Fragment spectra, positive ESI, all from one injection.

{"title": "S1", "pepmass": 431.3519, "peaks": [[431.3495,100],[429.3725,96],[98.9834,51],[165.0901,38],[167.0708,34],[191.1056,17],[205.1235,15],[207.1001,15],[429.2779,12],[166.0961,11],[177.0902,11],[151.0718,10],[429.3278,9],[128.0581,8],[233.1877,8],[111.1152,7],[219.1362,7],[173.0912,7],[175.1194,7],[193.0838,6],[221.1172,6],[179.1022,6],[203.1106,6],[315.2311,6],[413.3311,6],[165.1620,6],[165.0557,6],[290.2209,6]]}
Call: The ion is C28H47O3+. This scan alone may not settle the call. tR 550 s.

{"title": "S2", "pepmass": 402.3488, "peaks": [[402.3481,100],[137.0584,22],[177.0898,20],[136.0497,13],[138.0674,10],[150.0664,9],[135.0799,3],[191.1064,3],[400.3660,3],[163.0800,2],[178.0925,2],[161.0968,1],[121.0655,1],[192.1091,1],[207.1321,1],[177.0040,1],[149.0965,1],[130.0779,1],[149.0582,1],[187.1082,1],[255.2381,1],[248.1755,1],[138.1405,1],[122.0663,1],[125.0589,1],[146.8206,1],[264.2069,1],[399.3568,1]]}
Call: Small ions: 149.0965 C10H13O+, 121.0655 C8H9O+. No confident formula. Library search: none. tR 551 s.

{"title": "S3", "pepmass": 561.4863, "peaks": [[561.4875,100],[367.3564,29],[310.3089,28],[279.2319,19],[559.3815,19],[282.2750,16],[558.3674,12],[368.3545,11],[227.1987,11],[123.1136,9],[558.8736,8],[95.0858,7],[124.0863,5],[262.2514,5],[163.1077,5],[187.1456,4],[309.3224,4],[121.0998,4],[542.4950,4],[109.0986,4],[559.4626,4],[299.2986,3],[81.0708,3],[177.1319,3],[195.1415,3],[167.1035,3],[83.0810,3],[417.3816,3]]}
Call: Tentative composition C36H65O4+. This scan alone may not settle the call. tR 551 s.

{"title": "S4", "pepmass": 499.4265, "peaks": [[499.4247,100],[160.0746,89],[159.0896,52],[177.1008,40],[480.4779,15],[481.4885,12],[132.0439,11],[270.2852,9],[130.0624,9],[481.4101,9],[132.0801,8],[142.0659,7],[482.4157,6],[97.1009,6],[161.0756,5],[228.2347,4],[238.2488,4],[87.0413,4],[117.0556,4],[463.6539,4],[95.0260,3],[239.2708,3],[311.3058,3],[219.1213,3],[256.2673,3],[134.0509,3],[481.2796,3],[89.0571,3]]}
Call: Tentatively N-behenoyl-5-hydroxytryptamide, CCCCCCCCCCCCCCCCCCCCCC(=O)NCCc1c[nH]c2ccc(O)cc12 or a related isomer (C32H54N2O2, [M+H]+). This scan alone may not settle the call. tR 552 s.
Annotated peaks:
m/z 97.1009 C7H13+
m/z 132.0439 C8H6NO+
m/z 132.0801 C9H10N+
m/z 160.0746 C10H10NO+
m/z 499.4247 C32H55N2O2+ (precursor)
Structure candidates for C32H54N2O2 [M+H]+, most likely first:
N-behenoyl-5-hydroxytryptamide, CCCCCCCCCCCCCCCCCCCCCC(=O)NCCc1c[nH]c2ccc(O)cc12: 0.46
N-[2-(1-hydroxyindol-3-yl)ethyl]docosanamide, CCCCCCCCCCCCCCCCCCCCCC(=O)NCCc1cn(O)c2ccccc12: 0.03
none of these: 0.51

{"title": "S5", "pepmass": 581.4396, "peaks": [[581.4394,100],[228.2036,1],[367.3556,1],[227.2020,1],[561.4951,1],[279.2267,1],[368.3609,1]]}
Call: Tentative composition C32H62NaO7+. This ion alone may not settle the call. tR 553 s.

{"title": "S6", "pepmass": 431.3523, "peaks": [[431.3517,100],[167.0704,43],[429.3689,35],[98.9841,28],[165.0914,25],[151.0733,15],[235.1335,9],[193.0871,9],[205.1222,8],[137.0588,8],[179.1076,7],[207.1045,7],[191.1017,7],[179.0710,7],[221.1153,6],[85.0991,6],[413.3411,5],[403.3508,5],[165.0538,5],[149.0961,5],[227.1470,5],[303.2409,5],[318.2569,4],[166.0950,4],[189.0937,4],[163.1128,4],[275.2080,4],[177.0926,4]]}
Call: Tentative composition C28H47O3+. This scan alone may not settle the call. tR 553 s.

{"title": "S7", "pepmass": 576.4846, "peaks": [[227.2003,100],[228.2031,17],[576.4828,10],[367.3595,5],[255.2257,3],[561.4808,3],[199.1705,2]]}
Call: Tentative composition C32H66NO7+. This ion alone may not settle the call. tR 553 s.
Annotated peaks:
m/z 227.2003 C14H27O2+
m/z 576.4828 C32H66NO7+ (precursor)

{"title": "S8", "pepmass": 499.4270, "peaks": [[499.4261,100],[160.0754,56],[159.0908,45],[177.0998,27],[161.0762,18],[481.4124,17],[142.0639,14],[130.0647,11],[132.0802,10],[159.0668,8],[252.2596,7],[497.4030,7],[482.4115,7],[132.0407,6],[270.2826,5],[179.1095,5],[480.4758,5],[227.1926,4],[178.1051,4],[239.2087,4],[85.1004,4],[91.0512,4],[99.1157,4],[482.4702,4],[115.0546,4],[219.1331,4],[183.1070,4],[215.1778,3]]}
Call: [M+H]+ of C32H54N2O2; probably N-behenoyl-5-hydroxytryptamide, CCCCCCCCCCCCCCCCCCCCCC(=O)NCCc1c[nH]c2ccc(O)cc12 or a near isomer. tR 553 s.
Annotated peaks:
m/z 85.1004 C6H13+
m/z 99.1157 C7H15+
m/z 115.0546 C9H7+
m/z 130.0647 C9H8N+
m/z 132.0802 C9H10N+
m/z 142.0639 C10H8N+
m/z 159.0668 C10H9NO+•
m/z 159.0908 C10H11N2+
m/z 160.0754 C10H10NO+
m/z 215.1778 C16H23+
m/z 481.4124 C32H53N2O+ loss of H2O
m/z 499.4261 C32H55N2O2+ (precursor)
Structure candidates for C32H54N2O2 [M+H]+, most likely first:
N-behenoyl-5-hydroxytryptamide, CCCCCCCCCCCCCCCCCCCCCC(=O)NCCc1c[nH]c2ccc(O)cc12: 0.72
none of these: 0.28

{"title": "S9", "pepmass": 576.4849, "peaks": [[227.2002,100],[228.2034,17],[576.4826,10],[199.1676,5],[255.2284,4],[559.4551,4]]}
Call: Tentatively CCCCCCCCCCCC(=O)OCCOCCOCCOCCOC(=O)CCCCCCCCCCC or a related isomer (C32H62O7, [M+NH4]+). tR 554 s.
Annotated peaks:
m/z 199.1676 C12H23O2+
m/z 227.2002 C14H27O2+
m/z 559.4551 C32H63O7+ loss of NH3
m/z 576.4826 C32H66NO7+ (precursor)
Structure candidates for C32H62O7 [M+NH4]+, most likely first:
CCCCCCCCCCCC(=O)OCCOCCOCCOCCOC(=O)CCCCCCCCCCC: 0.66
none of these: 0.34

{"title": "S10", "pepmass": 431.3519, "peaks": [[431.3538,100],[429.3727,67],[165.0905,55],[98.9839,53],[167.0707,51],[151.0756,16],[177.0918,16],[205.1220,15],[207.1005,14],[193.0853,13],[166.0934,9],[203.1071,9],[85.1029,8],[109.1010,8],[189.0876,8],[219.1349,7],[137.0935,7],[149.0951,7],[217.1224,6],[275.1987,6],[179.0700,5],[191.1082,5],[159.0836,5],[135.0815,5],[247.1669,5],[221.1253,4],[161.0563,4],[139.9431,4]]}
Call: The ion is C28H47O3+. This scan alone may not settle the call. tR 554 s.
Annotated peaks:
m/z 109.1010 C8H13+
m/z 149.0951 C10H13O+
m/z 151.0756 C9H11O2+
m/z 165.0905 C10H13O2+
m/z 167.0707 C9H11O3+
m/z 177.0918 C11H13O2+
m/z 179.0700 C10H11O3+
m/z 193.0853 C11H13O3+
m/z 203.1071 C13H15O2+
m/z 205.1220 C13H17O2+
m/z 207.1005 C12H15O3+
m/z 217.1224 C14H17O2+
m/z 275.1987 C18H27O2+
m/z 431.3538 C28H47O3+ (precursor)

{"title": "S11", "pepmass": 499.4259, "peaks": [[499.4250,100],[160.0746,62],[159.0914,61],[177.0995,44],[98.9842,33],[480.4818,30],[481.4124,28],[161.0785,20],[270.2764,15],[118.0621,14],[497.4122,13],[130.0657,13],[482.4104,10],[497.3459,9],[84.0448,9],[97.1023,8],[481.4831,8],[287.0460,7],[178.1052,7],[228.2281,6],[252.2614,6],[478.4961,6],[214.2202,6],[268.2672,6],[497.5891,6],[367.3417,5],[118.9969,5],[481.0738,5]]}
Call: [M+H]+ of C32H54N2O2; probably N-behenoyl-5-hydroxytryptamide, CCCCCCCCCCCCCCCCCCCCCC(=O)NCCc1c[nH]c2ccc(O)cc12 or a near isomer. tR 554 s.

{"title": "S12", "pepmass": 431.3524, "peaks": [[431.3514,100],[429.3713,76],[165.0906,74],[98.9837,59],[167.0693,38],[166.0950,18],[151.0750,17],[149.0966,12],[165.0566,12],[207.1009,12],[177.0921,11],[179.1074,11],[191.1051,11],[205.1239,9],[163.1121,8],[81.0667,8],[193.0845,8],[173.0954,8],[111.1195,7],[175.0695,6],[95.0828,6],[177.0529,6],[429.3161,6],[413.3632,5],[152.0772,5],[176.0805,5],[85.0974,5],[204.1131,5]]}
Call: The ion is C28H47O3+. This scan alone may not settle the call. tR 555 s.
Annotated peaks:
m/z 149.0966 C10H13O+
m/z 151.0750 C9H11O2+
m/z 163.1121 C11H15O+
m/z 165.0906 C10H13O2+
m/z 167.0693 C9H11O3+
m/z 173.0954 C12H13O+
m/z 179.1074 C11H15O2+
m/z 191.1051 C12H15O2+
m/z 193.0845 C11H13O3+
m/z 207.1009 C12H15O3+
m/z 431.3514 C28H47O3+ (precursor)

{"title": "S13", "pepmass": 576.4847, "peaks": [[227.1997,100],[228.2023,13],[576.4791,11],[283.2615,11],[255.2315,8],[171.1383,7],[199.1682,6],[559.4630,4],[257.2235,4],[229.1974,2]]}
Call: Tentative composition C32H66NO7+. This ion alone may not settle the call. tR 555 s.
Annotated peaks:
m/z 171.1383 C10H19O2+
m/z 199.1682 C12H23O2+
m/z 227.1997 C14H27O2+
m/z 255.2315 C16H31O2+
m/z 283.2615 C18H35O2+
m/z 576.4791 C32H66NO7+ (precursor)

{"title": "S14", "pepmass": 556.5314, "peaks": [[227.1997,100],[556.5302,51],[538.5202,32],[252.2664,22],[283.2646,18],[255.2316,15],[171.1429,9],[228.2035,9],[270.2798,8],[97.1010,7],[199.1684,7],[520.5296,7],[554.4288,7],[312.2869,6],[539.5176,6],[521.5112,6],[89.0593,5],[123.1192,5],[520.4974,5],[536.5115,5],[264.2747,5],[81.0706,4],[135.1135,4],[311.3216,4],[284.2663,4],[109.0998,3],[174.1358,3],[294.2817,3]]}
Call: Tentatively the lipid Cer 34:0;O3 (C34H69NO4, [M+H]+). tR 556 s.
Annotated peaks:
m/z 81.0706 C6H9+
m/z 97.1010 C7H13+
m/z 199.1684 C12H23O2+
m/z 227.1997 C14H27O2+
m/z 252.2664 C17H34N+
m/z 255.2316 C16H31O2+
m/z 270.2798 C17H36NO+
m/z 538.5202 C34H68NO3+ loss of H2O
m/z 556.5302 C34H70NO4+ (precursor)

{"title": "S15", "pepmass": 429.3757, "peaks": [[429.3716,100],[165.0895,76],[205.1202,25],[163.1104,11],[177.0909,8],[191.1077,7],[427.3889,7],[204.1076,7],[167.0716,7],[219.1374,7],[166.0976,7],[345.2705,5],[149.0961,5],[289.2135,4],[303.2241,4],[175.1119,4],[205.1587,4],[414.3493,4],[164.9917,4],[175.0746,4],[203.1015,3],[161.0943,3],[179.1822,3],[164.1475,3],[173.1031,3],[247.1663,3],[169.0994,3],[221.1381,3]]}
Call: The ion is C29H49O2+. This scan alone may not settle the call. tR 557 s.

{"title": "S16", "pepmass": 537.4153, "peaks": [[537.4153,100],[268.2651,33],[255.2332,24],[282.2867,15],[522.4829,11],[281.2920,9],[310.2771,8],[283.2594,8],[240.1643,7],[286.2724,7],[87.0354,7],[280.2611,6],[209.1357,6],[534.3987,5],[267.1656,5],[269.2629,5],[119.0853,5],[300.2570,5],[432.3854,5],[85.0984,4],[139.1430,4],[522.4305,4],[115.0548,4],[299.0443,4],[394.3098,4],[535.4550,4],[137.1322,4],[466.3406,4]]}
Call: Tentative composition C30H58NaO6+. This ion alone may not settle the call. tR 557 s.

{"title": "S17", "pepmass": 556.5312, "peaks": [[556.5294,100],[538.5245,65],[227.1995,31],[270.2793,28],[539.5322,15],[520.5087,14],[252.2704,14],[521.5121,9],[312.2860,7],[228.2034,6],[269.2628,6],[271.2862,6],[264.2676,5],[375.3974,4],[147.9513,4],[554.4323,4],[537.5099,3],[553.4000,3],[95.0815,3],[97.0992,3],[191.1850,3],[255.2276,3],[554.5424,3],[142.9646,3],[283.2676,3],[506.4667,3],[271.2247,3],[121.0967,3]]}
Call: The ion is C34H70NO4+. tR 558 s.

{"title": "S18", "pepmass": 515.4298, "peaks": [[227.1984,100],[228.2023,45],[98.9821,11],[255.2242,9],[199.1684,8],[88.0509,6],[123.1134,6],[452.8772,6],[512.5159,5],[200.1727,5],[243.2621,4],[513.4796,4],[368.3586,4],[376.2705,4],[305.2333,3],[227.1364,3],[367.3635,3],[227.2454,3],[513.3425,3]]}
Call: Tentative composition C30H59O6+. This scan alone may not settle the call. tR 558 s.

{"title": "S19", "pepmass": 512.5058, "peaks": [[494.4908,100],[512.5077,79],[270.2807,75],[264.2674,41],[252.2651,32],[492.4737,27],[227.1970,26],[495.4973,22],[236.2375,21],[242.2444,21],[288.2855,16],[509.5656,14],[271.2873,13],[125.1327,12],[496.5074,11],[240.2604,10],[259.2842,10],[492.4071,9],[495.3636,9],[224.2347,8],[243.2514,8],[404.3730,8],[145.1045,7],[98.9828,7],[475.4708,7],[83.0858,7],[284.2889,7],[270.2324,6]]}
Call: Small ions: 125.1327 C9H17+, 83.0858 C6H11+. No confident formula. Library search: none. tR 561 s.

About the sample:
Organism or sample type: Homo sapiens
Mass spectrometer: maXis
Study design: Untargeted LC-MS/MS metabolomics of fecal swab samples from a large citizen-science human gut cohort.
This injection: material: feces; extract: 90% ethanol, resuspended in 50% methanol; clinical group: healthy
Title: AmericanGut3K dataset
